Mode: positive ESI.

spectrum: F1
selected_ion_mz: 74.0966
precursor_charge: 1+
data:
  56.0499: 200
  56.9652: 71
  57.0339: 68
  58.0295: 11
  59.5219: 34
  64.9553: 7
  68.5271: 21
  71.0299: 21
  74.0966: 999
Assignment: Best ion formula, uncertain: C4H12N+. Retention time: 0.3 min.

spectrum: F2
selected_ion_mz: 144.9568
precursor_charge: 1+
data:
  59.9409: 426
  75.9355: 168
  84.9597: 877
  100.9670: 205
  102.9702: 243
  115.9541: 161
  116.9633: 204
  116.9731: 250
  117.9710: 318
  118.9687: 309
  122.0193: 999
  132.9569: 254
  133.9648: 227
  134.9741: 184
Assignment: Likely inorganic or metal-containing ion. Confidence 0.80. Retention time: 0.3 min.

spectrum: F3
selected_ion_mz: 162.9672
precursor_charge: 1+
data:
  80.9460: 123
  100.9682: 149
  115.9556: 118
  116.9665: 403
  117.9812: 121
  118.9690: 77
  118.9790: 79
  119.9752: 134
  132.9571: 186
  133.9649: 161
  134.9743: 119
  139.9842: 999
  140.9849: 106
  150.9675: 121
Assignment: Likely inorganic or metal-containing ion. Confidence 0.80. Retention time: 0.3 min.

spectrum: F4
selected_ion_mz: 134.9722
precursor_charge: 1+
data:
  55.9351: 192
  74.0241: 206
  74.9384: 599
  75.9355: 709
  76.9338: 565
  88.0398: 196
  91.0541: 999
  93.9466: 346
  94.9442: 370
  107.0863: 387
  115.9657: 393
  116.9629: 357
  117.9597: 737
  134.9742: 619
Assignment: Likely inorganic or metal-containing ion. This scan alone may not settle the call. Confidence 0.78. Retention time: 0.3 min.

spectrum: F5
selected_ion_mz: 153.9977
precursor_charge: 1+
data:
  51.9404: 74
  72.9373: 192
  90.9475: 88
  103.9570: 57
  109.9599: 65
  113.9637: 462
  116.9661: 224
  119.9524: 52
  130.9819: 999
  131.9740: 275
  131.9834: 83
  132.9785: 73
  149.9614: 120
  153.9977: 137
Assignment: Likely inorganic or metal-containing ion. Confidence 0.80. Retention time: 0.4 min.

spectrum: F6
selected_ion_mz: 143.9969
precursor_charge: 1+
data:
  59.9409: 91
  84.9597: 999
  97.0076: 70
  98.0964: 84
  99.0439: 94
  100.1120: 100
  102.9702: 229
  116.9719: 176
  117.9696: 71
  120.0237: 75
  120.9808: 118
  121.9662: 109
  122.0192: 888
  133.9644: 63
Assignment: Likely inorganic or metal-containing ion. This scan alone may not settle the call. Confidence 0.78. Retention time: 0.4 min.

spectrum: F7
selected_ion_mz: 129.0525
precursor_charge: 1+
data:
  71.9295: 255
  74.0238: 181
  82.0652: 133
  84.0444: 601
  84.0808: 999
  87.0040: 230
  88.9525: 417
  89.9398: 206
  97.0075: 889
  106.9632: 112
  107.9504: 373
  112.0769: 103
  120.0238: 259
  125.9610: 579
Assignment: By mass alone: 84.0444 C4H6NO+, 74.0238 C2H4NO2+. Retention time: 0.4 min.

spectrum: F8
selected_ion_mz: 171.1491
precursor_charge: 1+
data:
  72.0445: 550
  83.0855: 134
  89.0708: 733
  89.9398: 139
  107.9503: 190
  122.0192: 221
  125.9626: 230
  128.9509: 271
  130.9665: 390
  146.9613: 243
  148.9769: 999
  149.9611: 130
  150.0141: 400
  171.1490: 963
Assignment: Best ion formula, uncertain: C9H19N2O+. Much of the strong signal is not assigned to this ion. Retention time: 0.4 min.

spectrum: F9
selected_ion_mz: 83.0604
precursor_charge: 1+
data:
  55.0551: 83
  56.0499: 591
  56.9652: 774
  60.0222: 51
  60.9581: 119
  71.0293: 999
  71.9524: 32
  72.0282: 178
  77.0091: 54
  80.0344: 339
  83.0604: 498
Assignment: Best ion formula, uncertain: C4H7N2+. Another ion of the same compound would help confirm this. Much of the strong signal is not assigned to this ion. Retention time: 0.4 min.

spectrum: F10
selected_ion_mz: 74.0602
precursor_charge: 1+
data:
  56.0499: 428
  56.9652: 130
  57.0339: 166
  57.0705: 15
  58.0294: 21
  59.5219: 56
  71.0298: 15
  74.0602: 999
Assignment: Ion C3H8NO+, likely [M+H]+ of C3H7NO; structure open. Confidence 0.99. Retention time: 0.4 min.
Candidates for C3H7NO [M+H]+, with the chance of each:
  Aminoacetone, CC(=O)CN, p=27%
  Propanamide, CCC(N)=O, p=4%
  3-Aminopropanal, NCCC=O, p=3%
  other, p=66%
Peaks:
  56.0499: C3H6N+
  57.0339: C3H5O+
  58.0294: C2H4NO+
  74.0602: C3H8NO+ precursor

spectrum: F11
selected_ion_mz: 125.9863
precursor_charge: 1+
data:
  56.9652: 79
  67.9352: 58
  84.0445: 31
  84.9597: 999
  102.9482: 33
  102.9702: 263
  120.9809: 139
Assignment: Probably not a sample metabolite as such: calcium adduct ion, CaC3H4NO2+. Confidence 0.65. Retention time: 0.5 min.

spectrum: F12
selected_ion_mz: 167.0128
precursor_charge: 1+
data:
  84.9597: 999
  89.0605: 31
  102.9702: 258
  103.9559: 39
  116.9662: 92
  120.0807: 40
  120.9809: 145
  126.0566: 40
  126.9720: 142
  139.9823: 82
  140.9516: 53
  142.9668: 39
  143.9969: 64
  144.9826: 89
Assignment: Likely inorganic or metal-containing ion. Confidence 0.80. Retention time: 0.5 min.

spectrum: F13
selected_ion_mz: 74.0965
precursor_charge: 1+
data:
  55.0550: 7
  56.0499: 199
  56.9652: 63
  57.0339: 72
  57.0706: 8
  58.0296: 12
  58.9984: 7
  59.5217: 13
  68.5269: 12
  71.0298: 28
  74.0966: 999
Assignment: Best ion formula, uncertain: C4H12N+. Retention time: 0.5 min.

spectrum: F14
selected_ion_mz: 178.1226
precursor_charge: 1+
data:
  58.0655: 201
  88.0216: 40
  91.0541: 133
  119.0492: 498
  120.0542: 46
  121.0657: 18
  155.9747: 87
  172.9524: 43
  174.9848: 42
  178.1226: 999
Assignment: Ion formula C11H16NO+; adduct and structure open. This scan alone may not settle the call. Confidence 0.97. Retention time: 0.5 min.
Candidates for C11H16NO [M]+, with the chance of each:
  (2-formylphenyl)methyl-trimethylazanium, C[N+](C)(C)Cc1ccccc1C=O, p=25%
  (3-formylphenyl)methyl-trimethylazanium, C[N+](C)(C)Cc1cccc(C=O)c1, p=20%
  trimethyl(phenacyl)azanium, C[N+](C)(C)CC(=O)c1ccccc1, p=9%
  other, p=46%
Peaks:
  58.0655: C3H8N+
  91.0541: C7H7+
  119.0492: C8H7O+
  178.1226: C11H16NO+ precursor

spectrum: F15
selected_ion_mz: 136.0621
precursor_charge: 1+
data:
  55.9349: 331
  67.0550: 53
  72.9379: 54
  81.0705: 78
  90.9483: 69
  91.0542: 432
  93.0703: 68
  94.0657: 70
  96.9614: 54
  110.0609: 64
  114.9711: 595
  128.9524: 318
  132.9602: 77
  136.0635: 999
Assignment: By mass alone: 94.0657 C6H8N+, 91.0542 C7H7+, 67.0550 C5H7+. Retention time: 0.5 min.

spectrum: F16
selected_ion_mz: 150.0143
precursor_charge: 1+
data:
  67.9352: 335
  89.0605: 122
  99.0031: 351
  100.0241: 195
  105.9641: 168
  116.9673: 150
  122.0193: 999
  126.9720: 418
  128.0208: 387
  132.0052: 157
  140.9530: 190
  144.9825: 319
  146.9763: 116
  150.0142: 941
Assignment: Likely inorganic or metal-containing ion. This scan alone may not settle the call. Confidence 0.78. Retention time: 0.5 min.

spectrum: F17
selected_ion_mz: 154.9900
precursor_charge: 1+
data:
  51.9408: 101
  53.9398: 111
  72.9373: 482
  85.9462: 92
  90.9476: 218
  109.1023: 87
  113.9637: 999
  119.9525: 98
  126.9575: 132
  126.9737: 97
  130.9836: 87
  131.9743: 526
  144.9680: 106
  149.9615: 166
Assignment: Likely inorganic or metal-containing ion. Confidence 0.80. Retention time: 0.5 min.

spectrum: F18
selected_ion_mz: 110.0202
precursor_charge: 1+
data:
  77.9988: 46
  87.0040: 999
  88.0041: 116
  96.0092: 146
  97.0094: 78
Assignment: Probably not a sample metabolite as such: magnesium adduct ion, MgC2H4N3O+. This scan alone may not settle the call. Confidence 0.89. Retention time: 0.6 min.

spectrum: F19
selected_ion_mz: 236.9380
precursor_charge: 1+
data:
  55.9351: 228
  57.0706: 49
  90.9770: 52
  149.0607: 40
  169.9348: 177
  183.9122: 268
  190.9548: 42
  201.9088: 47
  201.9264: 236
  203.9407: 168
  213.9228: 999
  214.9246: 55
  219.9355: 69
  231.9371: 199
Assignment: Likely inorganic or metal-containing ion. Confidence 0.80. Retention time: 0.6 min.

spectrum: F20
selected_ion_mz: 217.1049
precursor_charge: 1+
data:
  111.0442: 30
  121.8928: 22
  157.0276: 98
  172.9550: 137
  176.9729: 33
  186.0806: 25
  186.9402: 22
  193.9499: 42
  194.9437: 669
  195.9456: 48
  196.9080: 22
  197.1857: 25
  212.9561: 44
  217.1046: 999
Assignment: Likely inorganic or metal-containing ion. Confidence 0.80. Retention time: 0.6 min.

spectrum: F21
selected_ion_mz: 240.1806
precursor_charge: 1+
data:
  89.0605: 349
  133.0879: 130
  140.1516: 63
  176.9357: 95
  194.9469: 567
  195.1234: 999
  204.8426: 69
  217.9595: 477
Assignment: Ion C10H26NO5+, likely [M+NH4]+ of C10H22O5; structure open. Likely class: Organooxygen compounds. Confidence 0.79. Retention time: 0.6 min.
Candidates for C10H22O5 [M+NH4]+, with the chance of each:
  3,6,9,12-Tetraoxatetradecan-1-ol, CCOCCOCCOCCOCCO, p=48%
  other, p=52%
Peaks:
  89.0605: C4H9O2+
  195.1234: C8H19O5+

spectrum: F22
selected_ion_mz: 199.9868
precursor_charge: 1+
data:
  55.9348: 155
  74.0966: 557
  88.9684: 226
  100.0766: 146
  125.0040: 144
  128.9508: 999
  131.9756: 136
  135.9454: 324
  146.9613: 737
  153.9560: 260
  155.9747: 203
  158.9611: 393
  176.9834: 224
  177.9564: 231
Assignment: Likely inorganic or metal-containing ion. Confidence 0.80. Retention time: 0.6 min.

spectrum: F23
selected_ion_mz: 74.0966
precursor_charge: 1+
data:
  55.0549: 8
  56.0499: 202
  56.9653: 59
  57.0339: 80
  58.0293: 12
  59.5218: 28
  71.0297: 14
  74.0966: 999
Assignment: Best ion formula, uncertain: C4H12N+. Retention time: 0.7 min.

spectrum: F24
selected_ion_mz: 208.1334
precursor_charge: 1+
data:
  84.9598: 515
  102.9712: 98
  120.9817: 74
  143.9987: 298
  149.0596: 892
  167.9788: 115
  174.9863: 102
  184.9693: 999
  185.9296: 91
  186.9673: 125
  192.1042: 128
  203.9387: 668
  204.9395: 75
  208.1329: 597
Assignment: Best ion formula, uncertain: C12H18NO2+. Much of the strong signal is not assigned to this ion. Retention time: 0.7 min.

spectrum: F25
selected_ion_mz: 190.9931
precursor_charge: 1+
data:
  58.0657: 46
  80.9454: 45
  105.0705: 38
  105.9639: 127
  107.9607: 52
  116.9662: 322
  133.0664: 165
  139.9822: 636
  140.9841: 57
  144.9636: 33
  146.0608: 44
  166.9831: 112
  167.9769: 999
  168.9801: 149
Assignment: Likely inorganic or metal-containing ion. Confidence 0.80. Retention time: 0.7 min.

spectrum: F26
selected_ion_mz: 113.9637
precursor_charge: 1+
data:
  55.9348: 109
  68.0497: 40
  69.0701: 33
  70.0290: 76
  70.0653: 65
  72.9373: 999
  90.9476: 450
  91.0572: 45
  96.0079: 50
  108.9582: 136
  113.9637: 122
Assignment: Probably not a sample metabolite as such: iron adduct ion, FeC2H4NO+. Confidence 0.97. Retention time: 0.7 min.

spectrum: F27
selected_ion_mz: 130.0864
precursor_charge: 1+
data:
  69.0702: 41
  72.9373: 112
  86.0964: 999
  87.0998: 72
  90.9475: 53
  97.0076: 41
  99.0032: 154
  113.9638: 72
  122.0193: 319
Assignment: Ion C6H12NO2+, likely [M+H]+ of C6H11NO2; structure open. Confidence 0.79. Retention time: 0.7 min.
Peaks:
  69.0702: C5H9+
  86.0964: C5H12N+

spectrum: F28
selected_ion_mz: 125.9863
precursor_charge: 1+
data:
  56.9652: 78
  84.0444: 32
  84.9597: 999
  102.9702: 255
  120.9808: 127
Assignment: Probably not a sample metabolite as such: calcium adduct ion, CaC3H4NO2+. Confidence 0.65. Retention time: 0.8 min.

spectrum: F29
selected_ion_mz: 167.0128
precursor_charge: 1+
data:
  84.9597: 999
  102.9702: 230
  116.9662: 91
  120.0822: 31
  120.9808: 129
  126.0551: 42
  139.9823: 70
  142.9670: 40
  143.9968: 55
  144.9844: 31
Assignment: Probably not a sample metabolite as such: calcium adduct ion, CaC5H7N2O2+. Confidence 0.86. Retention time: 0.8 min.

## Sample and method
Acquired on: Q-Exactive
Study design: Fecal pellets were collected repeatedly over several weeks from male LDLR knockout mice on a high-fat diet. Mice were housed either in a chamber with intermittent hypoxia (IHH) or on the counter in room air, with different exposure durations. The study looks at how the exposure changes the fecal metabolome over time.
Run type: blank
Title: Mouse Fecal Metabolites
